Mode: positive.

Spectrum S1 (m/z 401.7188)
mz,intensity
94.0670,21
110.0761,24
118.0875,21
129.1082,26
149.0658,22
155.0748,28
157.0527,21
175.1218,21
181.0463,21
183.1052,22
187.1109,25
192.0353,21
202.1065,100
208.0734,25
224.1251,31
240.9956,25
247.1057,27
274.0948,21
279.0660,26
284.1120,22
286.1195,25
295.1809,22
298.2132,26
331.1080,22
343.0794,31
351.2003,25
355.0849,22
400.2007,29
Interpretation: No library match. No confident formula. Small ions: 118.0875 C5H12NO2+, 94.0670 C6H8N+. RT 128 s.

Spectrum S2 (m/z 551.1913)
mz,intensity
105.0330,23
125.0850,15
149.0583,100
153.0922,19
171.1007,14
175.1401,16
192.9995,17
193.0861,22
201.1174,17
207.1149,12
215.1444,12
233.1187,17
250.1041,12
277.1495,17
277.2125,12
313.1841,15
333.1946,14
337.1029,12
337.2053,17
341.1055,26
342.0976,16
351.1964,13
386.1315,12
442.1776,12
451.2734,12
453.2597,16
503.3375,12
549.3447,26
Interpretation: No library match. Candidate ion formulas, none certain: C22H35N2O12S+ (90% of fragment height). RT 361 s.

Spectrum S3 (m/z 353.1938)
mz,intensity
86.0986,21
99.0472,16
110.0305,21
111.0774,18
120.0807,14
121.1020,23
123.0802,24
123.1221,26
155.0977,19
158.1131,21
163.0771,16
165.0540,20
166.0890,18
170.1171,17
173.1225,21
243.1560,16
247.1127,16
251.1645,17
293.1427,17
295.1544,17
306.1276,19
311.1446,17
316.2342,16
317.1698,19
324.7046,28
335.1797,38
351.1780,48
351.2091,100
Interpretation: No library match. No confident formula. Precursor loses C3H6 to 311.1446. Small ions: 121.1020 C9H13+. RT 216 s.

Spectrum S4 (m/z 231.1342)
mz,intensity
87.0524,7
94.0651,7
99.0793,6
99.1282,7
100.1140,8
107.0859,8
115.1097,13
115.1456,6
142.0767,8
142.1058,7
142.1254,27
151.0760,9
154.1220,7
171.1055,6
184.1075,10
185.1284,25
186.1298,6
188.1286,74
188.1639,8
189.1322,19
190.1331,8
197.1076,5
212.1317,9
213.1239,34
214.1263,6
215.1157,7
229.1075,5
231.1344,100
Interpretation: Tentative composition C13H20NaO2+. Another ion of the same compound would help confirm this. RT 167 s.

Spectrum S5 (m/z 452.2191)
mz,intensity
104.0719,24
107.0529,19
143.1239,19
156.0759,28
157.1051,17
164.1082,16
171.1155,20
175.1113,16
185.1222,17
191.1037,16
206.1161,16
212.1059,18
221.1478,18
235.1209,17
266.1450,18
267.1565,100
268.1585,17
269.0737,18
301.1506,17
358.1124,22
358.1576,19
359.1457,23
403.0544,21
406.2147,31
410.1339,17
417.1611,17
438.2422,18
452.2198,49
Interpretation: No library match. Candidate ion formulas, none certain: C22H34N3O5S+ (77% of fragment height). Precursor loses CH2O2 to 406.2147. Small ions: 104.0719 C4H10NO2+. RT 162 s.

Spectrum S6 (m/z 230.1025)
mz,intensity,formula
95.0528,6,
96.0885,8,
109.1046,7,
112.0739,8,C6H10NO+ (loss of C4H6O4)
116.0723,16,C5H10NO2+ (loss of C5H6O3)
133.1078,7,
137.0703,7,
140.0379,9,
140.0715,100,C7H10NO2+ (loss of C3H6O3)
141.0726,11,
153.0865,8,
158.1027,8,
168.1432,7,
170.0882,7,
170.1582,5,
171.0999,6,C9H15O3+ (loss of CHNO2)
188.0930,26,C8H14NO4+ (loss of C2H2O)
189.0885,5,
190.1249,8,
195.1053,7,
197.0126,7,
205.9960,7,
211.0891,5,
211.1267,7,
212.0907,27,C10H14NO4+ (loss of H2O)
213.0962,9,
213.1251,6,
230.0997,17,C10H16NO5+ (precursor)
Interpretation: Tentative composition C10H16NO5+. Estimated probability 0.58. RT 137 s.

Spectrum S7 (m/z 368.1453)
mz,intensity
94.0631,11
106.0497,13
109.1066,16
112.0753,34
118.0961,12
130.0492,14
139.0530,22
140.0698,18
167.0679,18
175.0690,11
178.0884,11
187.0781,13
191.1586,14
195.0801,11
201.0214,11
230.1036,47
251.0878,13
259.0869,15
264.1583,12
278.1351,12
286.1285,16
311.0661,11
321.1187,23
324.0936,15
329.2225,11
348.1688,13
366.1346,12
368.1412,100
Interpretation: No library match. Candidate ion formulas, none certain: C16H22N3O7+ (77% of fragment height). Small ions: 118.0961 C4H12N3O+, 106.0497 C3H8NO3+. RT 127 s.

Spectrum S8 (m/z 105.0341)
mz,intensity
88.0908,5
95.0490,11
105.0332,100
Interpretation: Tentative composition C7H5O+. Possibly formed in the source. RT 197 s.

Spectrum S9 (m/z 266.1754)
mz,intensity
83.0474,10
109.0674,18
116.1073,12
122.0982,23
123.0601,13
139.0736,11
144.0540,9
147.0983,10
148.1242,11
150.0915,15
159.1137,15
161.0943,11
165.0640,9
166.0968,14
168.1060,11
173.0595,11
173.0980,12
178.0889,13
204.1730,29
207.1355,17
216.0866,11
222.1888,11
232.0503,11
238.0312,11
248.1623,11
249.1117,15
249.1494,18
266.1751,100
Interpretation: Tentative composition C15H24NO3+. RT 199 s.

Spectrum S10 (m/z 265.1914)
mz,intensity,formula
85.0648,15,C5H9O+ (loss of C10H16N2O)
87.0545,16,C3H7N2O+ (loss of C12H18O)
91.0534,21,C7H7+ (loss of C8H18N2O2)
93.0714,19,C7H9+ (loss of C8H16N2O2)
105.0682,15,C8H9+ (loss of C7H16N2O2)
108.0857,20,
109.1005,17,C8H13+ (loss of C7H12N2O2)
110.0943,20,
113.0928,15,
117.0705,15,C9H9+ (loss of C6H16N2O2)
125.1008,19,
161.1290,30,C7H17N2O2+ (loss of C8H8)
165.1534,16,
173.1122,15,
177.0590,18,
179.0733,15,
187.1452,74,C9H19N2O2+ (loss of C6H6)
188.1484,29,
189.0474,19,
202.2207,15,
205.1592,70,C14H21O+ (loss of CH4N2O)
205.1966,20,
222.1144,15,
222.1870,100,C14H24NO+ (loss of HNCO)
223.1871,35,
247.1748,16,
249.1627,21,C14H21N2O2+ (loss of CH4)
265.1892,83,C15H25N2O2+ (precursor)
Interpretation: Composition C15H25N2O2+; not identified further. A better scan would help confirm this. Estimated probability 0.97. RT 237 s.

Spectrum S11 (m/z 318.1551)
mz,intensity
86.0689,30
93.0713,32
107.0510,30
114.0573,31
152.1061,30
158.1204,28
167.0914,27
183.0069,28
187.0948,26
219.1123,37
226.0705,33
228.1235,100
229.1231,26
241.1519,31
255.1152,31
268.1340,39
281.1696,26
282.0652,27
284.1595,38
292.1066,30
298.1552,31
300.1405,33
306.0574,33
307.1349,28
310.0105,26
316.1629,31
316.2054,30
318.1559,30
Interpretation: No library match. No confident formula. Small ions: 93.0713 C7H9+. RT 200 s.

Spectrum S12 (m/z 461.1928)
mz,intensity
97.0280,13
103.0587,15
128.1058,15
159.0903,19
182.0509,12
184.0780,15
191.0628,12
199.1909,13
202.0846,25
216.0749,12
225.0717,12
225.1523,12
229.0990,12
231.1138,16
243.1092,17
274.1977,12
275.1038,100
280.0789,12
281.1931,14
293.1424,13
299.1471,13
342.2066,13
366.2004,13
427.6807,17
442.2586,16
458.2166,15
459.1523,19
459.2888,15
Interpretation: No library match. No confident formula. RT 147 s.

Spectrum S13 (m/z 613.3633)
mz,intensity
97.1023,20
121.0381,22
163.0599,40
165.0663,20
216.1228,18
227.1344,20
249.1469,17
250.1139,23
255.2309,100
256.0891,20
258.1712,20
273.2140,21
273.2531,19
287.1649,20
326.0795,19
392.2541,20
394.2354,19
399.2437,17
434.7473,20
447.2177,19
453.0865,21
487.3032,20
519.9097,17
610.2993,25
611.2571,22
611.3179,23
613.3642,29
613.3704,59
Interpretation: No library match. No confident formula. Small ions: 97.1023 C7H13+. RT 267 s.

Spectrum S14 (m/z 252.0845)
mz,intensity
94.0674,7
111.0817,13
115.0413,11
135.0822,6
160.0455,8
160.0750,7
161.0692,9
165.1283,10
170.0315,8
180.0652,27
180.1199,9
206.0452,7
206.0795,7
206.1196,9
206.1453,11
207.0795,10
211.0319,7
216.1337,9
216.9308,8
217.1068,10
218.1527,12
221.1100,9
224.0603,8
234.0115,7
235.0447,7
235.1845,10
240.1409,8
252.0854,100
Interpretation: Tentative composition C10H15NNaO5+. Another ion of the same compound would help confirm this. RT 135 s.

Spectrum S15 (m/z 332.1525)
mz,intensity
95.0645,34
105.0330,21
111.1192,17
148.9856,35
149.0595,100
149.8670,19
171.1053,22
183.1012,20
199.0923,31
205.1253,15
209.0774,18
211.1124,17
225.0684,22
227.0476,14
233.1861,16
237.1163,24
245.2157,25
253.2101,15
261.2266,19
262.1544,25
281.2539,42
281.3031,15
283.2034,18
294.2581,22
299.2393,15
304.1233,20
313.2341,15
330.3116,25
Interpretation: Tentative composition C18H22NO5+. A better scan would help confirm this. Some main peaks are unassigned, so the spectrum may be mixed. RT 328 s.

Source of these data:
Source: Homo sapiens
Mass spectrometer: maXis
Clinical group: healthy
Method: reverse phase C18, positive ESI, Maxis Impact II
Material: skin swab, lower back
Time: Week 9
Title: Lululemon clothes study
Tags: clothes, beauty
